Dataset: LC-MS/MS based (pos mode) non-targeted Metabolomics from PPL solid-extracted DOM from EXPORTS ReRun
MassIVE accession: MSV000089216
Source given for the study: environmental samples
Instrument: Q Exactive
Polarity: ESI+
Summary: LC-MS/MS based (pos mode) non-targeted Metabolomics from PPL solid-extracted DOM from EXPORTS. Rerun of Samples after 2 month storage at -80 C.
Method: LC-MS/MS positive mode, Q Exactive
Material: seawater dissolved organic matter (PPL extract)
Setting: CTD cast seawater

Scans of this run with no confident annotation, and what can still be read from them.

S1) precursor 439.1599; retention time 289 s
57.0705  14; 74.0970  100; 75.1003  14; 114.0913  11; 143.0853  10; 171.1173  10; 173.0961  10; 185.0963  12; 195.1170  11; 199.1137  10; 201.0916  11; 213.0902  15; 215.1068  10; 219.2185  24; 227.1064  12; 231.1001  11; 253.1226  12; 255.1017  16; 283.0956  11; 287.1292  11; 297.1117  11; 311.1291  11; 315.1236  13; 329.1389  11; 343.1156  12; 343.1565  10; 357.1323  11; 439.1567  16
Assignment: Ion formula probably C21H27O10+. This scan alone may not settle the call.

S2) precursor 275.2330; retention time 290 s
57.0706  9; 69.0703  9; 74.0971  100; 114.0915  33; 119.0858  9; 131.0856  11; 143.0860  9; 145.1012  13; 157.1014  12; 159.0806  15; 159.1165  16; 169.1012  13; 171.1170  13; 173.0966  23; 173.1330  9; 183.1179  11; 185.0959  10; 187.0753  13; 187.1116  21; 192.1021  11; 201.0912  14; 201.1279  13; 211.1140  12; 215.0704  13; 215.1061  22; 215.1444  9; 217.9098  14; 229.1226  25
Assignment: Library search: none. No confident formula. By mass alone: 114.0915 C6H12NO+, 74.0971 C4H12N+, 69.0703 C5H9+.

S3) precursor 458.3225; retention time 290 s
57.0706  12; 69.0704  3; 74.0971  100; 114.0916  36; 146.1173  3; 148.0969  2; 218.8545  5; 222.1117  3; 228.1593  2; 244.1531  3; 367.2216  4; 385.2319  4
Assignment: Likely formula C23H43N3O6 ([M+H]+, ion C23H44N3O6+). This scan alone may not settle the call. (p = 0.88).
Annotated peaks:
- 57.0706 C4H9+
- 74.0971 C4H12N+
- 114.0916 C6H12NO+

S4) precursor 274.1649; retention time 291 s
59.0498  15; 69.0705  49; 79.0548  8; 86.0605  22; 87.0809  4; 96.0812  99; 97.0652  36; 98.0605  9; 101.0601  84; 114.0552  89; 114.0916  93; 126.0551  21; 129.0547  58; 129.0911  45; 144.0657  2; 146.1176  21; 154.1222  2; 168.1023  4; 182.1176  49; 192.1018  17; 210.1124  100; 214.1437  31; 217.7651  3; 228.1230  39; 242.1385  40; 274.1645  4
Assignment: [M+H]+ of C13H23NO5; a weak lead is 6-[(6-methoxy-6-oxohexyl)amino]-6-oxohexanoic acid, COC(=O)CCCCCNC(=O)CCCCC(=O)O or something close to it. Likely class: Fatty Acyls. (p = 0.52).
Structure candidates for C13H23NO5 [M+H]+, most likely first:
- COC(=O)CCCCCNC(=O)CCCC(=O)OC (in silico) (0.11)
- 6-[(6-methoxy-6-oxohexyl)amino]-6-oxohexanoic acid, COC(=O)CCCCCNC(=O)CCCCC(=O)O (0.04)
- something else (0.85)
Annotated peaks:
- 59.0498 C3H7O+
- 69.0705 C5H9+
- 79.0548 C6H7+
- 86.0605 C4H8NO+
- 96.0812 C6H10N+
- 97.0652 C6H9O+
- 98.0605 C5H8NO+
- 101.0601 C5H9O2+
- 114.0552 C5H8NO2+
- 114.0916 C6H12NO+
- 126.0551 C6H8NO2+
- 129.0547 C6H9O3+
- 129.0911 C7H13O2+
- 146.1176 C7H16NO2+
- 182.1176 C10H16NO2+ (C3H8O3 lost)
- 192.1018 C11H14NO2+ (C2H10O3 lost)
- 210.1124 C11H16NO3+ (C2H8O2 lost)
- 214.1437 C11H20NO3+ (C2H4O2 lost)
- 228.1230 C11H18NO4+ (C2H6O lost)
- 242.1385 C12H20NO4+ (CH4O lost)
- 274.1645 C13H24NO5+ precursor

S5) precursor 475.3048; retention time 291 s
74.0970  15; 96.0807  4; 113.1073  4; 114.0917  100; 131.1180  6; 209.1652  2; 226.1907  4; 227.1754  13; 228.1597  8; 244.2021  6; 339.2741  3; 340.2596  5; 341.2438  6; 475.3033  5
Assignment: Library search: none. No confident formula. By mass alone: 131.1180 C6H15N2O+, 114.0917 C6H12NO+, 74.0970 C4H12N+.

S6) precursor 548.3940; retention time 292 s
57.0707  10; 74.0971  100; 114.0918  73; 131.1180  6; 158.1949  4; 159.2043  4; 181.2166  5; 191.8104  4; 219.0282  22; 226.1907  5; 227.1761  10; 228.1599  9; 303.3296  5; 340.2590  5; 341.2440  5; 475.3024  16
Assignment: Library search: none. No confident formula. By mass alone: 131.1180 C6H15N2O+, 114.0918 C6H12NO+, 74.0971 C4H12N+.

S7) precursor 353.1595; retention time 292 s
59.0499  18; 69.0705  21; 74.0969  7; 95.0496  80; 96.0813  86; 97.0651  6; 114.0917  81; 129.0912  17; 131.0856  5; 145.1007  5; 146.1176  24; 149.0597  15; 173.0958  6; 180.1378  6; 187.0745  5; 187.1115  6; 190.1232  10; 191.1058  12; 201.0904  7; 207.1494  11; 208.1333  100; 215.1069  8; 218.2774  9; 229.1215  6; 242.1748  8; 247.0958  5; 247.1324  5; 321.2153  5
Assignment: Ion formula probably C18H25O7+. This scan alone may not settle the call. Some main peaks are unassigned, so the spectrum may be mixed.

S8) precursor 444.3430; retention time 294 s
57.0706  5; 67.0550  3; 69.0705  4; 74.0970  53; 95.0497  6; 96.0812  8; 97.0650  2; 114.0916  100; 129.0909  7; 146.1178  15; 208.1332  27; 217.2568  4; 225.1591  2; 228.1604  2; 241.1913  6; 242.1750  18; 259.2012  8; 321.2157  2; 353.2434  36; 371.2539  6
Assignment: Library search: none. No confident formula. By mass alone: 146.1178 C7H16NO2+, 129.0909 C7H13O2+, 114.0916 C6H12NO+, 96.0812 C6H10N+, 95.0497 C6H7O+, 74.0970 C4H12N+.

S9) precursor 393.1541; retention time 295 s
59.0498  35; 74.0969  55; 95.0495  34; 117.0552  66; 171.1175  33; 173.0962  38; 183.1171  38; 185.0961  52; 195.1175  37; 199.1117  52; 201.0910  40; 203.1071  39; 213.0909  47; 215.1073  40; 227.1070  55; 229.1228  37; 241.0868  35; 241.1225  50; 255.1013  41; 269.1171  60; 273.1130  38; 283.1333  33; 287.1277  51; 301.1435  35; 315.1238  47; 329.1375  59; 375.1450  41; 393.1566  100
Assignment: Ion formula probably C20H25O8+. This scan alone may not settle the call. (p = 0.80).
Annotated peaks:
- 59.0498 C3H7O+
- 95.0495 C6H7O+
- 117.0552 C5H9O3+
- 171.1175 C13H15+
- 173.0962 C12H13O+
- 183.1171 C14H15+
- 185.0961 C13H13O+
- 195.1175 C15H15+
- 199.1117 C14H15O+
- 201.0910 C13H13O2+
- 203.1071 C13H15O2+
- 213.0909 C14H13O2+
- 215.1073 C14H15O2+
- 227.1070 C15H15O2+
- 229.1228 C15H17O2+
- 241.0868 C15H13O3+
- 241.1225 C16H17O2+
- 255.1013 C16H15O3+
- 269.1171 C17H17O3+
- 273.1130 C16H17O4+
- 283.1333 C18H19O3+
- 287.1277 C17H19O4+
- 301.1435 C18H21O4+ (C2H4O4 lost)
- 315.1238 C18H19O5+ (C2H6O3 lost)
- 375.1450 C20H23O7+ (H2O lost)
- 393.1566 C20H25O8+ precursor

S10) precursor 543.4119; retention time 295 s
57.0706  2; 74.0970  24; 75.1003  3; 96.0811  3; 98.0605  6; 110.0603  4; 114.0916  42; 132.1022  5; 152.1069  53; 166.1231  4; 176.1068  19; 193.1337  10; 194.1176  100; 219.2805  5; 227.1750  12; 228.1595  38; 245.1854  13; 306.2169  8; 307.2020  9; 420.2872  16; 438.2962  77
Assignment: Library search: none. No confident formula. By mass alone: 114.0916 C6H12NO+, 98.0605 C5H8NO+, 74.0970 C4H12N+.

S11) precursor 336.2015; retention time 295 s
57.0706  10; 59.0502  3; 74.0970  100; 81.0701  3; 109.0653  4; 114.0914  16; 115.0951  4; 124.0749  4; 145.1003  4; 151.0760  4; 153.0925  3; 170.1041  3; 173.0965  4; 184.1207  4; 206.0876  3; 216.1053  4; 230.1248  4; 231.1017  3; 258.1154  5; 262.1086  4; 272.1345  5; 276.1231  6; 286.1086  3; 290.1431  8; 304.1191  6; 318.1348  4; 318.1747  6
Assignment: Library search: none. Candidate ion formulas, none certain: C15H30NO7+ (score 0.33, explains 37%). By mass alone: 114.0914 C6H12NO+, 74.0970 C4H12N+.

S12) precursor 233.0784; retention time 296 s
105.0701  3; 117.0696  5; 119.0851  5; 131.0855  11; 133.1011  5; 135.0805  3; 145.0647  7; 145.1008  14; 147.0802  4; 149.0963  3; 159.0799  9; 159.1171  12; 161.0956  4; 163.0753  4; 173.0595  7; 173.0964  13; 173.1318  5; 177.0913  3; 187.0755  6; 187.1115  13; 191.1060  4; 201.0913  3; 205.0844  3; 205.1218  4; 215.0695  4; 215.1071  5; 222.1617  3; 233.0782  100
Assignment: Likely formula C11H14O4 ([M+Na]+, ion C11H14NaO4+). (p = 0.80).
Annotated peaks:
- 105.0701 C8H9+
- 117.0696 C9H9+
- 119.0851 C9H11+
- 131.0855 C10H11+
- 135.0805 C9H11O+ (C2H3NaO3 lost)
- 145.0647 C10H9O+ (CH5NaO3 lost)
- 147.0802 C10H11O+ (CH3NaO3 lost)
- 149.0963 C10H13O+ (CHNaO3 lost)
- 159.0799 C11H11O+ (H3NaO3 lost)
- 163.0753 C10H11O2+ (CH3NaO2 lost)
- 173.0595 C11H9O2+ (H5NaO2 lost)
- 205.0844 C10H14NaO3+ (CO lost)
- 233.0782 C11H14NaO4+ precursor

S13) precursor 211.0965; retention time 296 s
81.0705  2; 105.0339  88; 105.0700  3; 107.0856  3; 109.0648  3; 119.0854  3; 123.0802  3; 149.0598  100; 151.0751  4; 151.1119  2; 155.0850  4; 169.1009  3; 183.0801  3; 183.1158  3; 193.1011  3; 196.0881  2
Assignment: [M+H]+ of C11H14O4; best candidate, uncertain: 2-(2-Hydroxyethoxy)ethyl benzoate, O=C(OCCOCCO)c1ccccc1. (p = 0.54).
Structure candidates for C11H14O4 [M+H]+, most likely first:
- 2-(2-Hydroxyethoxy)ethyl benzoate, O=C(OCCOCCO)c1ccccc1 (0.54)
- something else (0.46)
Annotated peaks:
- 105.0339 C7H5O+
- 149.0598 C9H9O2+ (C2H6O2 lost)
- 151.0751 C9H11O2+ (C2H4O2 lost)

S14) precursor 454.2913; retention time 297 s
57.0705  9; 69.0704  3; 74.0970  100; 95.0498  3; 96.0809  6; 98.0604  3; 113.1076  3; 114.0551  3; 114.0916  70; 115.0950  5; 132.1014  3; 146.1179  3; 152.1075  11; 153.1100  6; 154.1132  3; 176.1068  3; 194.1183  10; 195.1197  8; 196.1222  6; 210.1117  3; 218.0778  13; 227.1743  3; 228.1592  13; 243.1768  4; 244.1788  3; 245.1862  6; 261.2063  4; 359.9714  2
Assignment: Ion formula probably C23H40N3O6+. This scan alone may not settle the call. (p = 0.76).
Annotated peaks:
- 57.0705 C4H9+
- 74.0970 C4H12N+
- 96.0809 C6H10N+
- 114.0916 C6H12NO+
- 152.1075 C9H14NO+
- 194.1183 C11H16NO2+
- 218.0778 C7H12N3O5+
- 228.1592 C12H22NO3+
- 245.1862 C12H25N2O3+

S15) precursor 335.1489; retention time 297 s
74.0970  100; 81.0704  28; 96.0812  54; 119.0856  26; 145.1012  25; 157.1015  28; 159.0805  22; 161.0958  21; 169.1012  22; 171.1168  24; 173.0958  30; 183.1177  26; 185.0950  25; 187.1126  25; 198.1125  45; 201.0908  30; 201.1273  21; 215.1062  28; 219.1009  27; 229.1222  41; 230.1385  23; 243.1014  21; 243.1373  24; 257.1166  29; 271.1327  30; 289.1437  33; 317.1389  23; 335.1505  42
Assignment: Likely formula C18H22O6 ([M+H]+, ion C18H23O6+). (p = 0.85).
Annotated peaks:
- 81.0704 C6H9+
- 119.0856 C9H11+
- 145.1012 C11H13+
- 157.1015 C12H13+
- 159.0805 C11H11O+
- 161.0958 C11H13O+
- 169.1012 C13H13+
- 171.1168 C13H15+
- 173.0958 C12H13O+
- 183.1177 C14H15+
- 187.1126 C13H15O+
- 201.0908 C13H13O2+
- 201.1273 C14H17O+
- 229.1222 C15H17O2+
- 243.1014 C15H15O3+ (C3H8O3 lost)
- 271.1327 C17H19O3+ (CH2O2 + H2O lost)
- 289.1437 C17H21O4+ (CH2O2 lost)
- 317.1389 C18H21O5+ (H2O lost)
- 335.1505 C18H23O6+ precursor

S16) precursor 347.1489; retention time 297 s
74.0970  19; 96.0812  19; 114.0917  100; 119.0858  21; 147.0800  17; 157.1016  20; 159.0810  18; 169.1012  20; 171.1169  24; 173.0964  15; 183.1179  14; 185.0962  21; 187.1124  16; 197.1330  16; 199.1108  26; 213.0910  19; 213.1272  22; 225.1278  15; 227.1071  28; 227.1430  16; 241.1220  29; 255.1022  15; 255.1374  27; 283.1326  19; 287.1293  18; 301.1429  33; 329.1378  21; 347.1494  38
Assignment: Likely formula C19H22O6 ([M+H]+, ion C19H23O6+). (p = 0.85).
Annotated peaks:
- 119.0858 C9H11+
- 147.0800 C10H11O+
- 157.1016 C12H13+
- 159.0810 C11H11O+
- 169.1012 C13H13+
- 171.1169 C13H15+
- 173.0964 C12H13O+
- 183.1179 C14H15+
- 185.0962 C13H13O+
- 187.1124 C13H15O+
- 197.1330 C15H17+
- 213.0910 C14H13O2+
- 213.1272 C15H17O+
- 225.1278 C16H17O+
- 227.1071 C15H15O2+
- 227.1430 C16H19O+
- 255.1022 C16H15O3+ (C3H8O3 lost)
- 287.1293 C17H19O4+ (C2H4O2 lost)
- 347.1494 C19H23O6+ precursor

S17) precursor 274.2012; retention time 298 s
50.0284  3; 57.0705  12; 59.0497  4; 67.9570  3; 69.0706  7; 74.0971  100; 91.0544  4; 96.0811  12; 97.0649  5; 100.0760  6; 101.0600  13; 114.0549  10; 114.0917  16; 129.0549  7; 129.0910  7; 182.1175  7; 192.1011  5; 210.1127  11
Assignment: Likely formula C14H27NO4 ([M+H]+, ion C14H28NO4+). (p = 0.81).
Annotated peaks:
- 57.0705 C4H9+
- 59.0497 C3H7O+
- 69.0706 C5H9+
- 74.0971 C4H12N+
- 91.0544 C7H7+
- 96.0811 C6H10N+
- 97.0649 C6H9O+
- 100.0760 C5H10NO+
- 101.0600 C5H9O2+
- 114.0549 C5H8NO2+
- 114.0917 C6H12NO+
- 129.0549 C6H9O3+
- 129.0910 C7H13O2+

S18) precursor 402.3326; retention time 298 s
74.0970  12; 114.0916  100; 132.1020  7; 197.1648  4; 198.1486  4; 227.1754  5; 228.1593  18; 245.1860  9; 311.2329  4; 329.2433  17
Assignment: Ion formula probably C21H44N3O4+. (p = 0.60).
Annotated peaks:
- 74.0970 C4H12N+
- 114.0916 C6H12NO+
- 132.1020 C6H14NO2+
- 227.1754 C12H23N2O2+
- 228.1593 C12H22NO3+
- 245.1860 C12H25N2O3+

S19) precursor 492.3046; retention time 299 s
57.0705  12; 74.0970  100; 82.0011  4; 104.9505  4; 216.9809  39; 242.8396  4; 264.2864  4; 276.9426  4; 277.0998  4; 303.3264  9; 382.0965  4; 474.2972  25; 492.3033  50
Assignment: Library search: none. No confident formula. By mass alone: 74.0970 C4H12N+, 57.0705 C4H9+.
